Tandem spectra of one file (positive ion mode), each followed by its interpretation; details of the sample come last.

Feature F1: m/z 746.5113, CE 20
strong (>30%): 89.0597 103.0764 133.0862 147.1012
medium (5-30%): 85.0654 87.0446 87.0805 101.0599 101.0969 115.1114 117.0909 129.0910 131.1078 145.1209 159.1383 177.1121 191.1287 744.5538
Small ions: 131.1078 C7H15O2+, 103.0764 C5H11O2+, 101.0969 C6H13O+, 89.0597 C4H9O2+, 87.0446 C4H7O2+. Commonly read as 89.0597 (polyethylene glycol unit), though other structures fit. The spectrum may be mixed. It comes off at 270 s.

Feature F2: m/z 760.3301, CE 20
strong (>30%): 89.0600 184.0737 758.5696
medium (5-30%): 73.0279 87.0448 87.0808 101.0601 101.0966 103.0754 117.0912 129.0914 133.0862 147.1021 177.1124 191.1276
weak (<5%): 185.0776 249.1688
Small ions: 89.0600 C4H9O2+, 87.0448 C4H7O2+, 73.0279 C3H5O2+. Commonly read as 89.0600 (polyethylene glycol unit), though other structures fit. The spectrum may be mixed. It comes off at 270 s.

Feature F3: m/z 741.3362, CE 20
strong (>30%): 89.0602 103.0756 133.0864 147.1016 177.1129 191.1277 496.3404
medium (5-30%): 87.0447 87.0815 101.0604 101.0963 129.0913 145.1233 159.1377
Small ions: 145.1233 C8H17O2+, 89.0602 C4H9O2+, 87.0815 C5H11O+, 87.0447 C4H7O2+. Commonly read as 89.0602 (polyethylene glycol unit), though other structures fit. Ranked ion formulas (unconfirmed): C36H53O16+ (score 0.21, explains 100%). The spectrum may be mixed. It comes off at 271 s.

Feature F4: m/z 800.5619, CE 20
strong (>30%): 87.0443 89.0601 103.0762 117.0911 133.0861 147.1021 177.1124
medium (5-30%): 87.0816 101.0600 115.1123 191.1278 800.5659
Small ions: 103.0762 C5H11O2+, 89.0601 C4H9O2+, 87.0816 C5H11O+, 87.0443 C4H7O2+. Commonly read as 89.0601 (polyethylene glycol unit), though other structures fit. The spectrum may be mixed. It comes off at 271 s.

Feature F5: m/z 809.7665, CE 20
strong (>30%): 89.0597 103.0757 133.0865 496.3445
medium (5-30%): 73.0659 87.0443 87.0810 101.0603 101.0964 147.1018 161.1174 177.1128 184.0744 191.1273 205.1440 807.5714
Small ions: 89.0597 C4H9O2+, 87.0443 C4H7O2+, 73.0659 C4H9O+. Commonly read as 89.0597 (polyethylene glycol unit), though other structures fit. The spectrum may be mixed. It comes off at 272 s.

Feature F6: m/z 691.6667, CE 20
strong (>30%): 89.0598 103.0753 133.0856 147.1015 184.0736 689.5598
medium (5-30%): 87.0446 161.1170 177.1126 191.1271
Small ions: 89.0598 C4H9O2+, 87.0446 C4H7O2+. Commonly read as 89.0598 (polyethylene glycol unit), though other structures fit. The spectrum may be mixed. It comes off at 273 s.

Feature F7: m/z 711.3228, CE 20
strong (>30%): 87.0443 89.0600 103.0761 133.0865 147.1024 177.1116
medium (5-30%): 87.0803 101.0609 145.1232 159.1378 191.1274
Small ions: 101.0609 C5H9O2+, 89.0600 C4H9O2+, 87.0443 C4H7O2+. Commonly read as 89.0600 (polyethylene glycol unit), though other structures fit. Ranked ion formulas (unconfirmed): C35H51O15+ (score 0.44, explains 100%). The spectrum may be mixed. It comes off at 273 s.

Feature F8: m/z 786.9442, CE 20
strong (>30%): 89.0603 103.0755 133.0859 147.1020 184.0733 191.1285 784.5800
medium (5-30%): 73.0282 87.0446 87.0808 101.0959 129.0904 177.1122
Small ions: 89.0603 C4H9O2+, 87.0446 C4H7O2+, 73.0282 C3H5O2+. Commonly read as 89.0603 (polyethylene glycol unit), though other structures fit. The spectrum may be mixed. It comes off at 274 s.

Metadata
Organism or sample type: Homo sapiens
Acquired on: Bruker Impact II QqTOF
Method: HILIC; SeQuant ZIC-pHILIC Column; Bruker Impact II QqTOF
Clinical group: decompensated NAFLD-related cirrhosis
Material: serum
This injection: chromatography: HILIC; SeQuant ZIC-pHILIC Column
Project: Cirrhosis-related metabolomics study
